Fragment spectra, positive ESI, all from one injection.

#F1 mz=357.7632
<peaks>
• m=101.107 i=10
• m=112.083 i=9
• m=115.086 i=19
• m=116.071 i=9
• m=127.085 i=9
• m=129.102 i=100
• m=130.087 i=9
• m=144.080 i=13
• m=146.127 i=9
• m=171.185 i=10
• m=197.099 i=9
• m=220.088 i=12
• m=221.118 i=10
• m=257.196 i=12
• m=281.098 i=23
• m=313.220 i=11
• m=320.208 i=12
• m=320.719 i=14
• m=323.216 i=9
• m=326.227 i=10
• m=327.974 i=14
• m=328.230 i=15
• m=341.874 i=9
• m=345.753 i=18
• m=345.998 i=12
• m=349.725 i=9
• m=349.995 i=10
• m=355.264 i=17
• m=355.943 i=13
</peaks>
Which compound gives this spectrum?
By mass alone: 146.127 C6H16N3O+, 116.071 C5H10NO2+, 115.086 C5H11N2O+, 101.107 C5H13N2+. No confident formula. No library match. Eluted at 6.7 min.

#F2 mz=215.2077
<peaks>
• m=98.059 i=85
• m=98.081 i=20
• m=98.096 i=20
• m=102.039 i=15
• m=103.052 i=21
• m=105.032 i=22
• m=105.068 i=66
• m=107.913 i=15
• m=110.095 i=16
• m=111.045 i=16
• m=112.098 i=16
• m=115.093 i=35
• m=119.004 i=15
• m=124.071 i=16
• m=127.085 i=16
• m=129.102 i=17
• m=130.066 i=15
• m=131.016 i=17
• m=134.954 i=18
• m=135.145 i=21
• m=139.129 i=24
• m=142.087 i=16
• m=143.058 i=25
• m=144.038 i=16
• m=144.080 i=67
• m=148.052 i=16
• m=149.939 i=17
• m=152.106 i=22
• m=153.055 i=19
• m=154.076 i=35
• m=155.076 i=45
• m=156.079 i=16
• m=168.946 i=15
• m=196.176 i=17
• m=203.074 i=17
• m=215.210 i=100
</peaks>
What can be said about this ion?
No confident formula. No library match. Eluted at 6.6 min.

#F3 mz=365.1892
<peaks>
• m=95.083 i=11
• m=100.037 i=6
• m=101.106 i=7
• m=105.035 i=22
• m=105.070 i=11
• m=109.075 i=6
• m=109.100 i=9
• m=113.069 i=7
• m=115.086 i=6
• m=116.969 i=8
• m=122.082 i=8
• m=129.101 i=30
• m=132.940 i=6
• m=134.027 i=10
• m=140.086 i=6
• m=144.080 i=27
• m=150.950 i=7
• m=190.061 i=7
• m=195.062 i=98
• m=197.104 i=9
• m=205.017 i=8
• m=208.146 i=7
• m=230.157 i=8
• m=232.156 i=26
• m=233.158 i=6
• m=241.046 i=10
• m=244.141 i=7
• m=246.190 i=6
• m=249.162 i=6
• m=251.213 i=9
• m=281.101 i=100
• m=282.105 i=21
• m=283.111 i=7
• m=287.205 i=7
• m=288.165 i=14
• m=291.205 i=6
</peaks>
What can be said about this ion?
By mass alone: 115.086 C5H11N2O+, 101.106 C5H13N2+. No confident formula. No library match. Eluted at 7.7 min.

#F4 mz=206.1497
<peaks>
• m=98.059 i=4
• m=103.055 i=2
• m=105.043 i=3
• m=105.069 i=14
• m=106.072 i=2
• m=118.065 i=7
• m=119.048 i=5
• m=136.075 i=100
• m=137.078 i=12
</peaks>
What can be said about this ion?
Likely formula C13H19NO ([M+H]+, ion C13H20NO+). Eluted at 7.6 min.
Peak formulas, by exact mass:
m/z 98.059 C5H8NO+ (C8H12 lost)
m/z 105.069 C8H9+ (C5H11NO lost)
m/z 118.065 C8H8N+ (C5H12O lost)
m/z 119.048 C8H7O+ (C5H13N lost)
m/z 136.075 C8H10NO+ (C5H10 lost)

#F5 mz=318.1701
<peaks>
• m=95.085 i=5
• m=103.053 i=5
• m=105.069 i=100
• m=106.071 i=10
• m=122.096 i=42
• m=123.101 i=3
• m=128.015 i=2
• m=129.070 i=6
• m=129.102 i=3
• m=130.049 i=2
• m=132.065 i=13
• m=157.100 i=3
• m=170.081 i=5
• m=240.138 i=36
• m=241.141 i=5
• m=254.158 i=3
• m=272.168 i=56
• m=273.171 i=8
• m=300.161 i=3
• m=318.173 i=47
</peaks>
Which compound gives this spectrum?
Best ion formula, uncertain: C18H24NO4+. Eluted at 7.7 min.
Peak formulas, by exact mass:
m/z 95.085 C7H11+
m/z 103.053 C8H7+
m/z 105.069 C8H9+
m/z 122.096 C8H12N+ (C10H12O4 lost)
m/z 129.070 C10H9+ (C8H15NO4 lost)
m/z 132.065 C5H10NO3+ (C13H14O lost)
m/z 170.081 C8H12NO3+ (C10H12O lost)
m/z 240.138 C16H18NO+ (C2H6O3 lost)

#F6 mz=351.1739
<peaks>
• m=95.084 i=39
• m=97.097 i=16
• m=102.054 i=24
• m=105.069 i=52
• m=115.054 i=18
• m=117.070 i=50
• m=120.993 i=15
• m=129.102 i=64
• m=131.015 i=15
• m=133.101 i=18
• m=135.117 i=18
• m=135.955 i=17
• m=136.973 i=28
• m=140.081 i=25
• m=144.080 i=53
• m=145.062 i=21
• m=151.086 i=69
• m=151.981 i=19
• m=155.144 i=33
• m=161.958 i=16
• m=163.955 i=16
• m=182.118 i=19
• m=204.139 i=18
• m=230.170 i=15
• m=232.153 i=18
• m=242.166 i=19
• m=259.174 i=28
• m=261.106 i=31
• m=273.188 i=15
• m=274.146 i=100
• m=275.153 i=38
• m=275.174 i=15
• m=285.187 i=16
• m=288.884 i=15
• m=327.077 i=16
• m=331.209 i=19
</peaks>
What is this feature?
By mass alone: 135.117 C10H15+, 115.054 C9H7+, 102.054 C4H8NO2+. Formula candidates: C15H31N2O3S2+ (88% of fragment height). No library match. Eluted at 7.2 min.

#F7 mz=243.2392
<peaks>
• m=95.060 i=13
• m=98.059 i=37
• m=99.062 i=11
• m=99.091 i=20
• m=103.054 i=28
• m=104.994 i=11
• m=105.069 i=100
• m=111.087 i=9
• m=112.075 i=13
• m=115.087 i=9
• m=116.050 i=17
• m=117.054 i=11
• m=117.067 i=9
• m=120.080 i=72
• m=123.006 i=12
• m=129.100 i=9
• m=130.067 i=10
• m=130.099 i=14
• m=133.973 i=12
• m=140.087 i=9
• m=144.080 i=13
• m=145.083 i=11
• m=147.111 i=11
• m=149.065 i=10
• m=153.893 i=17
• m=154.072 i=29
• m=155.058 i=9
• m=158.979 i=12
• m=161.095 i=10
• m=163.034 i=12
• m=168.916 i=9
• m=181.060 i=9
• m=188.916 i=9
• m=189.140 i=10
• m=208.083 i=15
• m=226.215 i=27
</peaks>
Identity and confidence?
Formula candidates: C14H31N2O+ (55% of fragment height). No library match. Eluted at 7.1 min.

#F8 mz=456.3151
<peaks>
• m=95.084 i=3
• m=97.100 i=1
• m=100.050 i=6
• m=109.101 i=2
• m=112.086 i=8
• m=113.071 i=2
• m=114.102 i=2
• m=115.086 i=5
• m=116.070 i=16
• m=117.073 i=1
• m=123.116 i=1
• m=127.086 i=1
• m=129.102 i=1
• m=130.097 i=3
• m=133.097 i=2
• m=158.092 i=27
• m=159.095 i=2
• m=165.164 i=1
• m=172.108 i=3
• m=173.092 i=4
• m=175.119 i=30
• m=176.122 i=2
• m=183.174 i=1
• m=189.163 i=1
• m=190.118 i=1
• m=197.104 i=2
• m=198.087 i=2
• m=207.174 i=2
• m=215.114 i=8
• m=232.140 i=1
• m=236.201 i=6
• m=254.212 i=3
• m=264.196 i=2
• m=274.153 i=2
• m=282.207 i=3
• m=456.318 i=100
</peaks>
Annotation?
By mass alone: 116.070 C5H10NO2+, 115.086 C5H11N2O+, 113.071 C5H9N2O+. Formula candidates: C22H42N5O5+ (94% of fragment height); C27H42N3O3+ (88% of fragment height). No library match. Eluted at 7.6 min.

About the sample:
Organism: Photorhabdus or Xenorhabdus
Instrument: impact
Preparation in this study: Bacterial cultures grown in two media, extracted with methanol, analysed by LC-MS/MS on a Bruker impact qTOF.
Sample metadata: material: bacterial culture extract; extract: methanol; method: Bruker impact qTOF LC-MS/MS
Dataset: PhotoXeno Thai screen
Keywords: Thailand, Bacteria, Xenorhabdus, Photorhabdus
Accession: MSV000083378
